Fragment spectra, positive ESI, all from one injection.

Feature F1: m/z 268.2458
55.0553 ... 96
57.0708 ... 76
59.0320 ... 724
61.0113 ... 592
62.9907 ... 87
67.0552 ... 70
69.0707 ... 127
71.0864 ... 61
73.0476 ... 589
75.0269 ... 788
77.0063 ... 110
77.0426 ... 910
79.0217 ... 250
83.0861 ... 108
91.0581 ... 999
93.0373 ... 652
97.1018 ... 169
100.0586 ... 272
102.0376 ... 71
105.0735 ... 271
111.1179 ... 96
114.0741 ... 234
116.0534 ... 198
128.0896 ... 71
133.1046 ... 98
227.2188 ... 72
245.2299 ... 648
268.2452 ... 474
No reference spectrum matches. No confident formula. Small ions: 67.0552 C5H7+, 57.0708 C4H9+, 55.0553 C4H7+. Retention 856 s.

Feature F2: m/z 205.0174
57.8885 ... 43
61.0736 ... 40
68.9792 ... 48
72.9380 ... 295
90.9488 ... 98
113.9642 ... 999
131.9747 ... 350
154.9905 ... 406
Likely inorganic or metal-containing ion. Estimated probability 0.80. Retention 856 s.

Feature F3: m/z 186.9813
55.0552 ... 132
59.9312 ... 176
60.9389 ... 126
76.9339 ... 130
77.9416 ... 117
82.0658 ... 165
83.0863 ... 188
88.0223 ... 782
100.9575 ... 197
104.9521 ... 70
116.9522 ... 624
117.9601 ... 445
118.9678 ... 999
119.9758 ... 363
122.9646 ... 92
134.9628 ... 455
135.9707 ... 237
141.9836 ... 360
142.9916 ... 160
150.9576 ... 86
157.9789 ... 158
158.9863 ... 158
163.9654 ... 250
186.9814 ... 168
Likely inorganic or metal-containing ion. Estimated probability 0.80. Retention 856 s.

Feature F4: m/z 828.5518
53.0395 ... 58 = C4H5+
55.0551 ... 80 = C4H7+
56.0504 ... 91 = C3H6N+
57.0708 ... 332 = C4H9+
67.0550 ... 219 = C5H7+
69.0708 ... 65 = C5H9+
71.0738 ... 228
71.0863 ... 107 = C5H11+
79.0550 ... 207 = C6H7+
81.0706 ... 190 = C6H9+
83.0863 ... 55 = C6H11+
85.1018 ... 58 = C6H13+
86.0972 ... 999 = C5H12N+
91.0549 ... 217 = C7H7+
93.0707 ... 108 = C7H9+
95.0862 ... 177 = C7H11+
97.1018 ... 40 = C7H13+
105.0703 ... 87 = C8H9+
109.1018 ... 83 = C8H13+
117.0701 ... 58 = C9H9+
119.0859 ... 48 = C9H11+
125.0002 ... 61
131.0859 ... 82 = C10H11+
146.9820 ... 732 = C2H5NaO4P+
184.0736 ... 136
645.4836 ... 49
828.5519 ... 464 = C46H80NNaO8P+ precursor
Probably PC 38:6, C46H80NO8P, as [M+Na]+. Estimated probability 0.84. Retention 856 s.

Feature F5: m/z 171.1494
55.0552 ... 220 = C4H7+ (C5H12N2O lost)
72.0452 ... 999 = C3H6NO+ (C6H13N lost)
72.9378 ... 61
83.0864 ... 237 = C6H11+ (C3H8N2O lost)
89.0717 ... 872 = C3H9N2O+ (C6H10 lost)
171.1495 ... 911 = C9H19N2O+ precursor
Ion C9H19N2O+, likely [M+H]+ of C9H18N2O; structure open. Estimated probability 0.90. Retention 857 s.
Possible structures for C9H18N2O [M+H]+ (probability): 3-Cyclohexyl-1,1-dimethylurea, CN(C)C(=O)NC1CCCCC1 0.28; other 0.72

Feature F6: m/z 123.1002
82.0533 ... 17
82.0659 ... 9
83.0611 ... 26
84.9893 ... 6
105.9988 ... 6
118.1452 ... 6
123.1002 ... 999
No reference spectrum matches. No confident formula. Retention 857 s.

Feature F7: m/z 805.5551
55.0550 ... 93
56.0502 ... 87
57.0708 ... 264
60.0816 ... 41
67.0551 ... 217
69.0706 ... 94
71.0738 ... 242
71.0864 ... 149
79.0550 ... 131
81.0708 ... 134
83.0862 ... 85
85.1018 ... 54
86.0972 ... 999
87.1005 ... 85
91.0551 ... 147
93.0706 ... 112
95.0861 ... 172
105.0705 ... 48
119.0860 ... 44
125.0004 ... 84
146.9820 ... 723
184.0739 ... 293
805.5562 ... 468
Probably PC 36:4, C44H80NO8P, as [M+Na]+. The selected precursor is its M+1 isotope peak. Estimated probability 0.76. Retention 857 s.

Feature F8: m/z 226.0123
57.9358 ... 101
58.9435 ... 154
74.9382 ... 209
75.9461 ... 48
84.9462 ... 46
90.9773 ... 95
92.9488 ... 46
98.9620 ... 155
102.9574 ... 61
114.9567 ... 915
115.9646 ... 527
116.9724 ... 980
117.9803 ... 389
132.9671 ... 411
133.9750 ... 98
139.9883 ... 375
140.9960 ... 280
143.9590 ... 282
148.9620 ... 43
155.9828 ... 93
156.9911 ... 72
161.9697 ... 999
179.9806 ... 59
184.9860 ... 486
Likely inorganic or metal-containing ion. Estimated probability 0.80. Retention 858 s.

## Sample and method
Organism or sample type: Mus musculus domesticus
MS platform: Q Exactive
Study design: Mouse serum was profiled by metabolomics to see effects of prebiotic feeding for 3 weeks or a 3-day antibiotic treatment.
Material: serum
Dataset: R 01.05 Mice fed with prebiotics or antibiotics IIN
